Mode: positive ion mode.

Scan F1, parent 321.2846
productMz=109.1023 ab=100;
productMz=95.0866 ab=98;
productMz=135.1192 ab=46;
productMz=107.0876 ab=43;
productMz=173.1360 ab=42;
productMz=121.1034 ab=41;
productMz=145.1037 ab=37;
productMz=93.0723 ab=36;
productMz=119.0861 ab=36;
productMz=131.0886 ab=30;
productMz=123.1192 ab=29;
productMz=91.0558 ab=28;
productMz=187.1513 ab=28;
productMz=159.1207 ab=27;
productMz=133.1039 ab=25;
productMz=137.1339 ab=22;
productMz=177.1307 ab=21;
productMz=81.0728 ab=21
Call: Fragments with one fitting formula: 119.0861 C9H11+, 109.1023 C8H13+, 95.0866 C7H11+. Eluted at 547 s.

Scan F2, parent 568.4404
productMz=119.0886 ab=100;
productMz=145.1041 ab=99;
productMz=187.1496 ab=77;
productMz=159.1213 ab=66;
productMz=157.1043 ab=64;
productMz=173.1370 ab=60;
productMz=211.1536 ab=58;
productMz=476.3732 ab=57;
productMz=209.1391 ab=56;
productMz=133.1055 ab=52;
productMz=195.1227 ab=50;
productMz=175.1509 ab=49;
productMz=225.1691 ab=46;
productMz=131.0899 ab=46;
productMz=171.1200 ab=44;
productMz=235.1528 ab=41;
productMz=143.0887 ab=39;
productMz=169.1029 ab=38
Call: Tentative formulas, best first: C33H62NO4S+ (95% of fragment height). Eluted at 552 s.

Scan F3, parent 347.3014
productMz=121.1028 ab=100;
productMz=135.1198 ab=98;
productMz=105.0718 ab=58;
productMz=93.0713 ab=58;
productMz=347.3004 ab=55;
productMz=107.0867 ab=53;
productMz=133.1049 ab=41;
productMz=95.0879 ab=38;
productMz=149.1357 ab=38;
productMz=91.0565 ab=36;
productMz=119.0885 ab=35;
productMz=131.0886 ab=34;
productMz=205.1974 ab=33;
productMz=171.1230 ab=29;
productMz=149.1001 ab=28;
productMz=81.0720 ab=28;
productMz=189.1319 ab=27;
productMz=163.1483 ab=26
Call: Fragments with one fitting formula: 121.1028 C9H13+, 107.0867 C8H11+, 93.0713 C7H9+. Eluted at 557 s.

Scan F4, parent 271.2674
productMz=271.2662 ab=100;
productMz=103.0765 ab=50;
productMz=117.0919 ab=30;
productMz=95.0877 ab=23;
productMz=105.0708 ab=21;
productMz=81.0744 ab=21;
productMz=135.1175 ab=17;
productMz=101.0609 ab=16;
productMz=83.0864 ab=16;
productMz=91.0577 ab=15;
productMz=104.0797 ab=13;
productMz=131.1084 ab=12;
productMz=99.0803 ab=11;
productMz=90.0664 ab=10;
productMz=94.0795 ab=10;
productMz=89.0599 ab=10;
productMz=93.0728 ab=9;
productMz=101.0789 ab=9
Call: Fragments with one fitting formula: 131.1084 C7H15O2+. Eluted at 558 s.

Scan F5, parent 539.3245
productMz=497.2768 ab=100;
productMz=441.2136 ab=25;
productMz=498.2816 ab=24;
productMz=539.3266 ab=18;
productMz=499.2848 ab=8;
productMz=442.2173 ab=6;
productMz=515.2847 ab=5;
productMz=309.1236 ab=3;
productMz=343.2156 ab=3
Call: Likely formula C31H49O4P ([M+Na]+, ion C31H49NaO4P+). This ion alone may not settle the call. Eluted at 580 s.
Peaks: 441.2136 C24H35NaO4P+ | 497.2768 C28H43NaO4P+ | 539.3266 C31H49NaO4P+ precursor

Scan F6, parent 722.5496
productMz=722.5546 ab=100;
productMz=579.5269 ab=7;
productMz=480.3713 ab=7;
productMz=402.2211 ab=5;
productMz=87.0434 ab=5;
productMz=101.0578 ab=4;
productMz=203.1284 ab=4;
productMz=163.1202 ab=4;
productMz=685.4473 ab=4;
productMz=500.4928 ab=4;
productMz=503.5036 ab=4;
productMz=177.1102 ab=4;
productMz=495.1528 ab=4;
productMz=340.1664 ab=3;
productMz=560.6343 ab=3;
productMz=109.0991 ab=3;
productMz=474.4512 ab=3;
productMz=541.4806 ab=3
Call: A weak lead: HexCer 34:1;O2, C40H77NO8, [M+Na]+. This ion alone may not settle the call. Eluted at 588 s.
Peaks: 87.0434 C4H7O2+ | 203.1284 C10H19O4+ | 474.4512 C28H60NO4+ | 722.5546 C40H77NNaO8+ precursor

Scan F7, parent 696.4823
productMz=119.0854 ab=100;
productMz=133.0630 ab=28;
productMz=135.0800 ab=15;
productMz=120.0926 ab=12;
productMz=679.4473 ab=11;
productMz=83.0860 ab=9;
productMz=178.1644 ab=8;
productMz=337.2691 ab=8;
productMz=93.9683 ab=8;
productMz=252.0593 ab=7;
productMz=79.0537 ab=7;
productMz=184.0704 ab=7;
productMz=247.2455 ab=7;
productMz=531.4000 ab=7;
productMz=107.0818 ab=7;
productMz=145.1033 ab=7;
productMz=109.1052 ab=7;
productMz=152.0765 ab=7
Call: Fragments with one fitting formula: 83.0860 C6H11+. Eluted at 591 s.

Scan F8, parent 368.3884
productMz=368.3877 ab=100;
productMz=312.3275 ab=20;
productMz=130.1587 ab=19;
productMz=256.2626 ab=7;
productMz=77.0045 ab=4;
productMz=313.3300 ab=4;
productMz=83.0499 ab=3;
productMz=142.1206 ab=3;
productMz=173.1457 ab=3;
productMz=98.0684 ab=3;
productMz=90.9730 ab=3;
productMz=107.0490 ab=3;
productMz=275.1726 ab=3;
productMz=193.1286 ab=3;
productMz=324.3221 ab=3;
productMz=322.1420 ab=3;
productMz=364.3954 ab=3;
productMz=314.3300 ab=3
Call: Ion formula probably C24H50NO+. Eluted at 601 s.

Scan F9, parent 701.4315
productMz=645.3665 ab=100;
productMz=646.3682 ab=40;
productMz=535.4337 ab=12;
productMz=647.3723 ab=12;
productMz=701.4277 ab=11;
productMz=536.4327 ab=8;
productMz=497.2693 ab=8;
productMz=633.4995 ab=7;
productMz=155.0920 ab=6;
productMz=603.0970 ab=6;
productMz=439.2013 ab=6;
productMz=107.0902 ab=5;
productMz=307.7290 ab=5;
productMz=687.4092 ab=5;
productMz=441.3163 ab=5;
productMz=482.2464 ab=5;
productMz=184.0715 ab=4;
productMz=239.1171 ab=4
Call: Mass differences fit C4H8 to 645.3665. Tentative formulas, best first: C42H55F2N4O3+ (84% of fragment height). Eluted at 631 s.

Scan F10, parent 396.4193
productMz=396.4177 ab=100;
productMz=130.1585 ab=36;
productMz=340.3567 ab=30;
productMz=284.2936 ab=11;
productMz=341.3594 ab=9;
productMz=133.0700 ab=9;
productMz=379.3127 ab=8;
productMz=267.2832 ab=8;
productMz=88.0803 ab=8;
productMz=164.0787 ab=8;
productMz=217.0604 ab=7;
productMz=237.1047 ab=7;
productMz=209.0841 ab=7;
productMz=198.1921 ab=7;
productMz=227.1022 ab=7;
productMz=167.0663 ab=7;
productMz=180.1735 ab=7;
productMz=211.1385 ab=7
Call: Mass differences fit C4H8 to 340.3567. Fragments with one fitting formula: 130.1585 C8H20N+. Tentative formulas, best first: C26H54NO+ (33% of fragment height). Eluted at 632 s.

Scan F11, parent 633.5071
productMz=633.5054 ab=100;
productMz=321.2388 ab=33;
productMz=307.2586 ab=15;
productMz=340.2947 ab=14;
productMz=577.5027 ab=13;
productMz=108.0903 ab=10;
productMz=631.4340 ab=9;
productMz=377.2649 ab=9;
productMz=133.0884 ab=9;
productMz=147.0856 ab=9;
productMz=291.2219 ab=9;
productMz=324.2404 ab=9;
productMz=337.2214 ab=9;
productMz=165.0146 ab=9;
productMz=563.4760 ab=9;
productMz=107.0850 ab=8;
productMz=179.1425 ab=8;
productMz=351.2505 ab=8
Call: Tentative formulas, best first: C34H69N2O8+ (86% of fragment height). Eluted at 635 s.

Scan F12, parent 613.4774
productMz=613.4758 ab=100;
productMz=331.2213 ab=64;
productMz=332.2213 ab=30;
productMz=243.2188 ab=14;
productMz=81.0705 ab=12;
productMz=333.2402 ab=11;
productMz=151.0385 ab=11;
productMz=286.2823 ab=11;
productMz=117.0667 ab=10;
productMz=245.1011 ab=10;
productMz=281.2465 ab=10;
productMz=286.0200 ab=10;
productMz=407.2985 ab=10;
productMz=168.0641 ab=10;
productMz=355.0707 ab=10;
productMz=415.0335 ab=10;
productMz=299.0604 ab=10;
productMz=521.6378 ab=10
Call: Fragments with one fitting formula: 81.0705 C6H9+. Eluted at 650 s.

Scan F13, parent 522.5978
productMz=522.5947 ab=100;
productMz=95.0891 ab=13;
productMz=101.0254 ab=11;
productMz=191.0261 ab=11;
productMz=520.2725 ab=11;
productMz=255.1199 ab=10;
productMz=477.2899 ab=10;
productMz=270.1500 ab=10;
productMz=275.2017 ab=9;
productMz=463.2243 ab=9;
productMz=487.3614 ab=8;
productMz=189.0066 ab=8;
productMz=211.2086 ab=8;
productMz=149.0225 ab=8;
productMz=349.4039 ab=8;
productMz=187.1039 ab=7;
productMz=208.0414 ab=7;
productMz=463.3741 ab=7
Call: Ion formula probably C36H76N+. Eluted at 660 s.

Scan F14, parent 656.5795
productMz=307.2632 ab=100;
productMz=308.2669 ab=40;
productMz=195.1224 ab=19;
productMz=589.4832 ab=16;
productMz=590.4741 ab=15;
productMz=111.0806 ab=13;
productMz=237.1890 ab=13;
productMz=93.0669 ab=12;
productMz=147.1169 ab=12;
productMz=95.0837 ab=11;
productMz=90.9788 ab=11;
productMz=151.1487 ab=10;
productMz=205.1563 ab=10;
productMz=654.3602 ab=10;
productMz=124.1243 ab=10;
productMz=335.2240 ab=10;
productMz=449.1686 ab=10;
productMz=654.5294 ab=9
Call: Fragments with one fitting formula: 151.1487 C11H19+. Eluted at 669 s.

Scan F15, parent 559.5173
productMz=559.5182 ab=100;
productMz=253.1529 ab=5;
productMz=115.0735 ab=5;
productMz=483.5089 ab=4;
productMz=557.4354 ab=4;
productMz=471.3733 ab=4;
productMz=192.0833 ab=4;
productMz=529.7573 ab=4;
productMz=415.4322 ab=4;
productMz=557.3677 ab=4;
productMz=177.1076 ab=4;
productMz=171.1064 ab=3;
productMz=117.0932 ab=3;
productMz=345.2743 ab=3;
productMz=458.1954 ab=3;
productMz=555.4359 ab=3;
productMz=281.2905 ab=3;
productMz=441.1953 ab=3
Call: The ion is C34H68N2NaO2+. This ion alone may not settle the call. Eluted at 674 s.

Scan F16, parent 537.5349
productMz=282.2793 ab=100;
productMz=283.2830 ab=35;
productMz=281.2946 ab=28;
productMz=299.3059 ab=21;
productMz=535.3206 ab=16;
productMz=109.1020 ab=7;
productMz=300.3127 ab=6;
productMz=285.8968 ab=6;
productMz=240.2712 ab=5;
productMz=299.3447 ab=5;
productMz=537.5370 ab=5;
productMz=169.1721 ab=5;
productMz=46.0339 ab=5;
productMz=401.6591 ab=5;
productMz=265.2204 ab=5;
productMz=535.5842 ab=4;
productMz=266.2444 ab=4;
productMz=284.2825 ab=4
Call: Tentatively N-[2-(hexadecanoylamino)ethyl]hexadecanamide, CCCCCCCCCCCCCCCC(=O)NCCNC(=O)CCCCCCCCCCCCCCC or a related isomer (C34H68N2O2, [M+H]+). Eluted at 674 s.
Ranked candidates for C34H68N2O2 [M+H]+: N-[2-(hexadecanoylamino)ethyl]hexadecanamide, CCCCCCCCCCCCCCCC(=O)NCCNC(=O)CCCCCCCCCCCCCCC (0.61) | other (0.39)
Peaks: 109.1020 C8H13+ | 240.2712 C16H34N+ | 281.2946 C18H37N2+ | 282.2793 C18H36NO+ | 299.3059 C18H39N2O+ | 299.3447 C19H43N2+ | 537.5370 C34H69N2O2+ precursor

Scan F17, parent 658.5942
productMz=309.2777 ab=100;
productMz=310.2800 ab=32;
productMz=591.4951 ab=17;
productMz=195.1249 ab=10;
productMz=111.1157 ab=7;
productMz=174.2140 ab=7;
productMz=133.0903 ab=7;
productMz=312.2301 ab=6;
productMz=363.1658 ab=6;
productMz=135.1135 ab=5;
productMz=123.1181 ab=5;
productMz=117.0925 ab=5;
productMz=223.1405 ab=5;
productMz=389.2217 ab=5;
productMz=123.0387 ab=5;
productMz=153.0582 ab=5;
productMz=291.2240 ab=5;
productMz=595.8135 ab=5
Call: Fragments with one fitting formula: 123.1181 C9H15+, 117.0925 C6H13O2+, 111.1157 C8H15+. Eluted at 699 s.

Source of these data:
Source: Homo sapiens
Mass spectrometer: maXis
This injection: material: breast milk; method: RPLC positive mode, maXis impact HD
Study: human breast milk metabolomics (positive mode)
